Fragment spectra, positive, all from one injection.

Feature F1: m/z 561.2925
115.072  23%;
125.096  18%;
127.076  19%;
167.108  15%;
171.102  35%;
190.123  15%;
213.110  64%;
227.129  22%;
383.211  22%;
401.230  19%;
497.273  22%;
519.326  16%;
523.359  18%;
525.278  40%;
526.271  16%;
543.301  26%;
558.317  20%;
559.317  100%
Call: By mass alone: 171.102 C9H15O3+, 127.076 C7H11O2+, 125.096 C8H13O+. Formula: undetermined. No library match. Eluted at 4.5 min.

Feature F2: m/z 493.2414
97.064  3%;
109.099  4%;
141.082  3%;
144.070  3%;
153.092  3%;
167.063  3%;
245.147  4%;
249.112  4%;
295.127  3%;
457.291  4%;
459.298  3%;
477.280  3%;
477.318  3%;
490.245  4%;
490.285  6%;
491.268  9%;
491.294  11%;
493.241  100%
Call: Ion formula probably C24H38NaO9+. This ion alone may not settle the call. Eluted at 4.6 min.

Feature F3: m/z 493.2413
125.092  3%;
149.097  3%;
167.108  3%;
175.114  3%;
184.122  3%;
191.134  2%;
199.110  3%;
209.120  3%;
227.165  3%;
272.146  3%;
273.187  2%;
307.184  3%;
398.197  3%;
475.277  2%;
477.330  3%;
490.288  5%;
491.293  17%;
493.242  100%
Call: Ion formula probably C24H38NaO9+. This ion alone may not settle the call. Eluted at 4.6 min.

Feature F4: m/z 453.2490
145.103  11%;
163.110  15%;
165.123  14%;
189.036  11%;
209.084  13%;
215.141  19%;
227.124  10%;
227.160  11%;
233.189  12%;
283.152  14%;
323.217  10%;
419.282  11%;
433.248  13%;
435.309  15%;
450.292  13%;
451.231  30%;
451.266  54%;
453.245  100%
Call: By mass alone: 165.123 C6H17N2O3+. Formula: undetermined. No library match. Eluted at 4.6 min.

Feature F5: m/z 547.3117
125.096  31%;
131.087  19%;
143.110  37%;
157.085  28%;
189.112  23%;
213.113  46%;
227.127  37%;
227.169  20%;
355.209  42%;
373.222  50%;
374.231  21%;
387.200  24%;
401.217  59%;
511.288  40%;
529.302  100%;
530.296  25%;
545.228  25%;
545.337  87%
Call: Losses from the precursor: H2O to 529.302, 2 H2O to 511.288. By mass alone: 157.085 C8H13O3+. Formula: undetermined. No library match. Eluted at 4.6 min.

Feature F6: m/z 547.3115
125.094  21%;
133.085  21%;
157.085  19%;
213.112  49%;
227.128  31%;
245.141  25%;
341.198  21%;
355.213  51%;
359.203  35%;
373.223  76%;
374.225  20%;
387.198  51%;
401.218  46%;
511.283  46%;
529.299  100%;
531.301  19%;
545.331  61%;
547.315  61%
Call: Losses from the precursor: H2O to 529.299. Formula: undetermined. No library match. Eluted at 4.6 min.

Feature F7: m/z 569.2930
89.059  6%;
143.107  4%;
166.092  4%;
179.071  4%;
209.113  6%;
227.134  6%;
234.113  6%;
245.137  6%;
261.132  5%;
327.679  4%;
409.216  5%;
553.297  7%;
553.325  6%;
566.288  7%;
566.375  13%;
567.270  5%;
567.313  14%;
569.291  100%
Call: By mass alone: 143.107 C8H15O2+, 89.059 C4H9O2+. Commonly read as 89.059 (polyethylene glycol unit), though other structures fit. Formula: undetermined. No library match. Eluted at 4.6 min.

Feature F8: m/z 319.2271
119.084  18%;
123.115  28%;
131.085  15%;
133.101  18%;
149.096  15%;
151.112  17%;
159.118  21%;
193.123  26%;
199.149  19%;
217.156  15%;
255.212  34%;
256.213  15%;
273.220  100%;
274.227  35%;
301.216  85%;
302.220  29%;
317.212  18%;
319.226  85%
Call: Losses from the precursor: H2O to 301.216, CH2O2 to 273.220. Ion formula C20H31O3+; adduct and structure open. This scan alone may not settle the call. Eluted at 4.6 min.

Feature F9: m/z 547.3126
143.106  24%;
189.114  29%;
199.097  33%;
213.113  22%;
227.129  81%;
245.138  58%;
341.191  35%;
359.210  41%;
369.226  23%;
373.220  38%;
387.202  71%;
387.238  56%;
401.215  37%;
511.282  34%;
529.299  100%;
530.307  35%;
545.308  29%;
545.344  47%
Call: Candidate ion formulas, none certain: C28H43N4O7+ (74% of fragment height). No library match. Eluted at 4.6 min.

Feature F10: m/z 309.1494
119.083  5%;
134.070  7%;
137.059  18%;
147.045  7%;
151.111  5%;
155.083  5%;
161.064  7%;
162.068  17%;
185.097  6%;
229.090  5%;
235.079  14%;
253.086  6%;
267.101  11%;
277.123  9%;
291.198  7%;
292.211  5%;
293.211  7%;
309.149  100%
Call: Losses from the precursor: CH4O to 277.123, C4H8 to 253.086. Ion formula C20H21O3+; adduct and structure open. This scan alone may not settle the call. Eluted at 4.6 min.

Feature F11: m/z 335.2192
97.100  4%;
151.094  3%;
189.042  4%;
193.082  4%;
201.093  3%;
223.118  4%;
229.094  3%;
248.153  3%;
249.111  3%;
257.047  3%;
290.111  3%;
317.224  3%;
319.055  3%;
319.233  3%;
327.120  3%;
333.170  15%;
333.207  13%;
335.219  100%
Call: Ion formula probably C18H32NaO4+. This scan alone may not settle the call. Eluted at 4.7 min.

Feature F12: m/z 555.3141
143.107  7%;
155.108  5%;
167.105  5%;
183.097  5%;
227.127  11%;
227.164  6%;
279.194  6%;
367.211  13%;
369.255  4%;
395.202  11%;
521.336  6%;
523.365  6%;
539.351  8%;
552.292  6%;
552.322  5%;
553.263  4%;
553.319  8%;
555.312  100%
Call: Formula: undetermined. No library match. Eluted at 4.7 min.

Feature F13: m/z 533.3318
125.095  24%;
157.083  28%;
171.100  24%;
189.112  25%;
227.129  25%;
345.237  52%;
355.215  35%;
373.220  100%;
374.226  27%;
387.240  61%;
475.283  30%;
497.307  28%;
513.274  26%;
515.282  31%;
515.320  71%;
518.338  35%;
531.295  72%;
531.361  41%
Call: Losses from the precursor: H2O to 515.320. Ion formula probably C27H49O10+. This scan alone may not settle the call. Eluted at 4.7 min.

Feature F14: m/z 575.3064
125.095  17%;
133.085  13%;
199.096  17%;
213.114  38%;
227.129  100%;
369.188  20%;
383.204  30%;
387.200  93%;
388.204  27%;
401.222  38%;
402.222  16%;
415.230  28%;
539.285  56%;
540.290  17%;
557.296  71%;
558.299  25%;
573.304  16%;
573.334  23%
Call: Losses from the precursor: H2O to 557.296, 2 H2O to 539.285. Ion formula C28H47O12+; adduct and structure open. Eluted at 4.7 min.

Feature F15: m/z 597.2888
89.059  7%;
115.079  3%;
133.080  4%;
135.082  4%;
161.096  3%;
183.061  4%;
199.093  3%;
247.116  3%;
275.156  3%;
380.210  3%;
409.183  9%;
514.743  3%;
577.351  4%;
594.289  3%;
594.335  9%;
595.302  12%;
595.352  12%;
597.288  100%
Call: Ion formula probably C28H46NaO12+. This scan alone may not settle the call. Eluted at 4.7 min.
